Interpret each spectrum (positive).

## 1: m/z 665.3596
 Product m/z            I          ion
      89.060           12    C4H9O2+
     133.085            9
     177.111           12
     277.098            9
     503.305           48 C22H47O12+
     504.312           12
     569.314          100 C26H49O13+ loss of C2H8O4
     570.323           43
     583.290           10
     663.279           12
Call: C28H57O17+; most likely C28H56O17 as [M+H]+. No structure assigned. A better scan would help confirm this. (p = 0.81). Retention time: 2.7 min.
Possible structures for C28H56O17 [M+H]+ (probability): OCCOCCOCCOCCOCCOCCOCCOCCOCCOCCOCCOC1OC(CO)C(O)C(O)C1O (in silico), p=18% | not listed, p=82%

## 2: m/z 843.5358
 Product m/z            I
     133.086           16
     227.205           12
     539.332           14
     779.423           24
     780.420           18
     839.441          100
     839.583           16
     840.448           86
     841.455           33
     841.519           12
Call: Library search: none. No confident formula. Retention time: 6.7 min.

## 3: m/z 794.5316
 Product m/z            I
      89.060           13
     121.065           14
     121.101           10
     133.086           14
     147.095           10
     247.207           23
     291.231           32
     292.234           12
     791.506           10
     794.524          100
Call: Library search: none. No confident formula. Low-mass fragments fit 121.101 C9H13+, 89.060 C4H9O2+. Retention time: 6.8 min.

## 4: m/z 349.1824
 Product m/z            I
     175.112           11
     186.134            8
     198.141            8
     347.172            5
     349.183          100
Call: Ion formula probably C20H29O3S+. Retention time: 10.1 min.

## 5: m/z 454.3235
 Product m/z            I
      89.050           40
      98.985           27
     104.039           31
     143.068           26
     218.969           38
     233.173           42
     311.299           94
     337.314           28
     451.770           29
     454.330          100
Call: Ion formula probably C26H45O6+. What was isolated is the M+1 isotope of that ion. Retention time: 8.1 min.

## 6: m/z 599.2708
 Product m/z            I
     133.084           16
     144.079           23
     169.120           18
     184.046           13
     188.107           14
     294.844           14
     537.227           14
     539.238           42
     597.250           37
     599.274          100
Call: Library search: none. No confident formula. Retention time: 4.7 min.

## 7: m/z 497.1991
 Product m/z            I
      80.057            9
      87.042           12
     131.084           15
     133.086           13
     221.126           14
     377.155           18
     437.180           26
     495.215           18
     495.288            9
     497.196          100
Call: Ion formula probably C22H34NaO11+. Retention time: 4.3 min.

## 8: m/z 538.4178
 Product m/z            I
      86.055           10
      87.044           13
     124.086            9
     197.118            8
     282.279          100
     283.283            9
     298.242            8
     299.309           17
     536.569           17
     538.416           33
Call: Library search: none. No confident formula. Low-mass fragments fit 124.086 C6H10N3+, 87.044 C4H7O2+. Retention time: 9.4 min.

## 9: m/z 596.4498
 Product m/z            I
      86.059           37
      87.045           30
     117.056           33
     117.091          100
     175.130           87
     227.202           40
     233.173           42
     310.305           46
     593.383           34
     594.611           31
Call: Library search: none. No confident formula. Low-mass fragments fit 87.045 C4H7O2+, 86.059 C4H8NO+. Retention time: 8.8 min.

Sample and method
Source: Homo sapiens
Mass spectrometer: maXis impact HD
Method: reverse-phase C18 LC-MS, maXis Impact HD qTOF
Extract: 90% ethanol-water
Material: stool (fecal swab)
Study: American Gut Phase 1 - Metabolomics
Tags: human, stool, fecal, metabolome
